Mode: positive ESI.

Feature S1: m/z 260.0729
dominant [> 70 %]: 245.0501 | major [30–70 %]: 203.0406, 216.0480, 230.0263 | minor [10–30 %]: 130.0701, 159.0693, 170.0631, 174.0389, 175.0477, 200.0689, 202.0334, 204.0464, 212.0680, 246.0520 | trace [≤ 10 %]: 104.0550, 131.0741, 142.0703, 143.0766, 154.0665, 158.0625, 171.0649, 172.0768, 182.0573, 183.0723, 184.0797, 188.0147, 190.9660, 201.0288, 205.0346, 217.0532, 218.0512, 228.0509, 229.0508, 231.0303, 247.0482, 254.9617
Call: Ion C14H14NO2S+, likely [M+H]+ of C14H13NO2S; structure open. RT 6.3 min.
Fragment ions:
154.0665 = C11H8N+
159.0693 = C10H9NO+•
172.0768 = C11H10NO+ (C3H4OS lost)
202.0334 = C11H8NOS+ (C3H6O lost)
203.0406 = C11H9NOS+•
216.0480 = C12H10NOS+ (C2H4O lost)
230.0263 = C12H8NO2S+ (C2H6 lost)
245.0501 = C13H11NO2S+•

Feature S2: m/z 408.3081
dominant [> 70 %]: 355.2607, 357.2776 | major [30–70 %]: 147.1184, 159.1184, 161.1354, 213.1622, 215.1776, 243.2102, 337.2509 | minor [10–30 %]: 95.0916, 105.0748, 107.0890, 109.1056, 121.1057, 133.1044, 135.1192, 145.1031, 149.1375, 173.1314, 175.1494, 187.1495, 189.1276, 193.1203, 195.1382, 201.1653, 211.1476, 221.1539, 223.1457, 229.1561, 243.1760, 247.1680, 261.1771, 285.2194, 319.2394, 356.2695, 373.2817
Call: Composition C24H42NO4+; not identified further. This scan alone may not settle the call. RT 6.3 min.

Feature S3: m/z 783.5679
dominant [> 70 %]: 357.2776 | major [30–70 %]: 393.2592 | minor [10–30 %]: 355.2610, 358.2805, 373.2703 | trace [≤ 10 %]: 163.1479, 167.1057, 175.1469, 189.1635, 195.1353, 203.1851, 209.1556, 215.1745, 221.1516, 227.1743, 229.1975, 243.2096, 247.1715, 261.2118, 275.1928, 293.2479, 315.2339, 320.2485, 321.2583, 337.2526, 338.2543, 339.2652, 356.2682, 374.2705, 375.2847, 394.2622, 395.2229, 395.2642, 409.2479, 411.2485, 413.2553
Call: Tentative composition C48H77O8+. The selected precursor is its M+2 isotope peak. RT 6.3 min.

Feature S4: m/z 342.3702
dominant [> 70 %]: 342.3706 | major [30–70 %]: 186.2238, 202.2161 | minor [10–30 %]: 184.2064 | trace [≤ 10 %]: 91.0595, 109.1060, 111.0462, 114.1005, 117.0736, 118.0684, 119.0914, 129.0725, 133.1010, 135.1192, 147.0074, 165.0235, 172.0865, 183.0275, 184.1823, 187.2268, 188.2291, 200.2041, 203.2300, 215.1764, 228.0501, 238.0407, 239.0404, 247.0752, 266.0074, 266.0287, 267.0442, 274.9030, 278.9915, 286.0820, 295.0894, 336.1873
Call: Tentative composition C22H48NO+. This scan alone may not settle the call. RT 6.3 min.

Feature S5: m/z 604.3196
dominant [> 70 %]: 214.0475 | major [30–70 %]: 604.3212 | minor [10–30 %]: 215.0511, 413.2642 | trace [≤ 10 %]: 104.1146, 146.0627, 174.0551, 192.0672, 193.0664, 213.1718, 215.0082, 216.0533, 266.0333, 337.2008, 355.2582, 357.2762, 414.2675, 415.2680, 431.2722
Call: Tentative composition C34H47NNaO7+. RT 6.3 min.
Structure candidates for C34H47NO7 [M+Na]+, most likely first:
23% CC(CCC(=O)O)C1CCC2C3C(O)CC4CC(OC(=O)CC5C(=O)Nc6ccccc65)CCC4(C)C3CC(O)C12C (in silico)
77% not listed
Fragment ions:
192.0672 = C10H10NO3+
214.0475 = C10H9NNaO3+
413.2642 = C24H38NaO4+
604.3212 = precursor

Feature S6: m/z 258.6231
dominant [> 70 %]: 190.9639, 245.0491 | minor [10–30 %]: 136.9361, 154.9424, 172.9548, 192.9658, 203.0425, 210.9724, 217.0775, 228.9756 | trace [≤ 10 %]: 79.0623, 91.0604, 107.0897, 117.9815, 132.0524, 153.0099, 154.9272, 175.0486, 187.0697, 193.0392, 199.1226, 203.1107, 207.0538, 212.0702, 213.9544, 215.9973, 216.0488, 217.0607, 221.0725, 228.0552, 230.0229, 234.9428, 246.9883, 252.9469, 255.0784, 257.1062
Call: Reads as inorganic or metal-containing ion. This scan alone may not settle the call. RT 6.3 min.

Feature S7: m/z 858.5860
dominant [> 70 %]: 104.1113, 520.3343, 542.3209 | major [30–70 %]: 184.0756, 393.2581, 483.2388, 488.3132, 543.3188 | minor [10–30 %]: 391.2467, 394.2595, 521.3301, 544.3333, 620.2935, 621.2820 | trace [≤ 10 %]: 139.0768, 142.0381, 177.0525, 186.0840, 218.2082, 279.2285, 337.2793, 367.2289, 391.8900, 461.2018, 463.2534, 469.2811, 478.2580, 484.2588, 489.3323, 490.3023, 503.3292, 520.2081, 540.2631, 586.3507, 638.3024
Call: Tentative composition C46H85NO11P+. This scan alone may not settle the call. RT 6.4 min.
Fragment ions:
139.0768 = C8H11O2+
184.0756 = C12H10NO+
367.2289 = C24H31O3+
391.2467 = C23H35O5+
469.2811 = C25H41O8+
478.2580 = C22H41NO8P+
488.3132 = C25H47NO6P+
489.3323 = C26H50O6P+
520.3343 = C30H49O5P+•
586.3507 = C30H53NO8P+

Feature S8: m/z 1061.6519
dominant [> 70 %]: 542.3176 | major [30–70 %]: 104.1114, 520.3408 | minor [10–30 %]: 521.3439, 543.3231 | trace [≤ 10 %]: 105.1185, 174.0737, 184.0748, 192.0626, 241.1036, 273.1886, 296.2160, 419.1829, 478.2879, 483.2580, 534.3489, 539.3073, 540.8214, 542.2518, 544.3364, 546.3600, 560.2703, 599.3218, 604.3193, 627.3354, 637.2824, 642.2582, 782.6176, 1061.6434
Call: Tentative composition C52H100N2NaO14P2+. Much of the strong signal is not assigned to this ion. RT 6.4 min.

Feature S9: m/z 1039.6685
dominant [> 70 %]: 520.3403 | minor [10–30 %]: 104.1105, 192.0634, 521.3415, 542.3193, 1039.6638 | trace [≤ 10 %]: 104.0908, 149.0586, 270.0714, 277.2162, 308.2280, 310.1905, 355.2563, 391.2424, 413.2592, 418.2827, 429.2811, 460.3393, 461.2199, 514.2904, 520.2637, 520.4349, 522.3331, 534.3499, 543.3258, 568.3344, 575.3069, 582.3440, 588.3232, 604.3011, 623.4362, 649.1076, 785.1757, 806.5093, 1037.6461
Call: Tentative composition C52H101N2O14P2+. This scan alone may not settle the call. Much of the strong signal is not assigned to this ion. RT 6.4 min.

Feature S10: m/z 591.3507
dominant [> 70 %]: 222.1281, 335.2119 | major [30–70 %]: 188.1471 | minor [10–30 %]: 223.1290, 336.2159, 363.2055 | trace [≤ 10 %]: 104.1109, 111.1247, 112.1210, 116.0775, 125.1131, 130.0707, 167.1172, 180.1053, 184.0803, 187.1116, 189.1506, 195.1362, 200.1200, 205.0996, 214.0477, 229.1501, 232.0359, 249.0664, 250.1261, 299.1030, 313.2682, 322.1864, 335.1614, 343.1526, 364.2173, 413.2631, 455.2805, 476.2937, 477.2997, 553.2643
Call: Tentative composition C34H47N4O5+. RT 6.4 min.
Fragment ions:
167.1172 = C9H15N2O+
214.0477 = C7H8N3O5+
222.1281 = C16H16N+
335.1614 = C17H23N2O5+
335.2119 = C22H27N2O+
343.1526 = C20H23O5+
476.2937 = C29H38N3O3+

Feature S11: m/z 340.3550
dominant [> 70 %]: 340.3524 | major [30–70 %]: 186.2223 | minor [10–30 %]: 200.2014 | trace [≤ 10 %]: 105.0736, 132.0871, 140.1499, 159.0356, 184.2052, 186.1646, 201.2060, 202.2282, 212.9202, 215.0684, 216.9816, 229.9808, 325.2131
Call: Ranked ion formulas (unconfirmed): C22H46NO+ (34% of fragment height). The first would be C22H45NO as [M+H]+. Assuming C22H46NO+: fragments: 200.2014 C12H26NO+, 186.2223 C12H28N+, 184.2052 C12H26N+. RT 6.5 min.

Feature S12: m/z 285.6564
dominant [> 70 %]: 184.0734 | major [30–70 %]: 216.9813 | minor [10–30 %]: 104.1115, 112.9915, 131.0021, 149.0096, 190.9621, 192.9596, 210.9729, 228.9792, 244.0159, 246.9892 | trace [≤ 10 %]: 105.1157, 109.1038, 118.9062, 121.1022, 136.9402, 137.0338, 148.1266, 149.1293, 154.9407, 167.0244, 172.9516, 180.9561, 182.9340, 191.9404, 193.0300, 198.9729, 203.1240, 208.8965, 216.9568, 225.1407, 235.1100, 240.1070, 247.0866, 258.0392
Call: Reads as inorganic or metal-containing ion. This scan alone may not settle the call. RT 6.6 min.

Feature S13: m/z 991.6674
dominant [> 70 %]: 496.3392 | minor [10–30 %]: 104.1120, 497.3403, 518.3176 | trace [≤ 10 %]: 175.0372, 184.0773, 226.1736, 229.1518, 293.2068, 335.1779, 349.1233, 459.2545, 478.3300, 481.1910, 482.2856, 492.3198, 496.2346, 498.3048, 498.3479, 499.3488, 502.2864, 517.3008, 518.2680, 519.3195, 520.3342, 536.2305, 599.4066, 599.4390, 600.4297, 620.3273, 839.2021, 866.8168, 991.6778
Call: Tentative composition C48H101N2O14P2+. RT 6.6 min.
Fragment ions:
184.0773 = C12H10NO+
991.6778 = precursor

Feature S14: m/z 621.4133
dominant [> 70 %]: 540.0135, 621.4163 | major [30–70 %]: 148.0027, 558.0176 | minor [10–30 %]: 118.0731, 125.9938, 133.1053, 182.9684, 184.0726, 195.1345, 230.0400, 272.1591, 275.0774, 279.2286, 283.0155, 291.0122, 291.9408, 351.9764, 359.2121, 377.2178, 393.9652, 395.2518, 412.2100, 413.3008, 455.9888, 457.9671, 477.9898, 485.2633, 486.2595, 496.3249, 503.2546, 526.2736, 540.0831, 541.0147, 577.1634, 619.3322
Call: Tentative composition C30H62NaO11+. This ion alone may not settle the call. Much of the strong signal is not assigned to this ion. RT 6.6 min.

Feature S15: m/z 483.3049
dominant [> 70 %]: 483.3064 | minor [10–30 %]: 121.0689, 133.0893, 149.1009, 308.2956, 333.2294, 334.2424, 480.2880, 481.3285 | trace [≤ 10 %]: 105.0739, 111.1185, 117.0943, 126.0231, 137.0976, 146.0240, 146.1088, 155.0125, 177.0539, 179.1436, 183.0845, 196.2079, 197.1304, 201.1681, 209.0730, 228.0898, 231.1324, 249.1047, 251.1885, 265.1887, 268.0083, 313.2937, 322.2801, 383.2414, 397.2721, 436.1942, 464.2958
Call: Tentative composition C28H44NaO5+. This ion alone may not settle the call. Much of the strong signal is not assigned to this ion. RT 6.6 min.

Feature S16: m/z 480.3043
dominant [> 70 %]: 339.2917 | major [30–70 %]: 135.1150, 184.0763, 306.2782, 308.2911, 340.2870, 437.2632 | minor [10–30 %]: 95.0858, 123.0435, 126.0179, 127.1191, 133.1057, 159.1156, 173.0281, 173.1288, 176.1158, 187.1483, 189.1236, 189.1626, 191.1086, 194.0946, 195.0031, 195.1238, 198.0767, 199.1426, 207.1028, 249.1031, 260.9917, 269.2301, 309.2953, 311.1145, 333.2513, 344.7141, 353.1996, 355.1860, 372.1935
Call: Tentative composition C23H47NO7P+. RT 6.7 min.

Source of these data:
Organism: Mus musculus
MS platform: maXis 4G
Material: feces
Treatment: vehicle
Time: time point 3
Extract: methanol-water (7:3)
Data set: Bile acids gavage experiment
Keywords: bile acids, mice
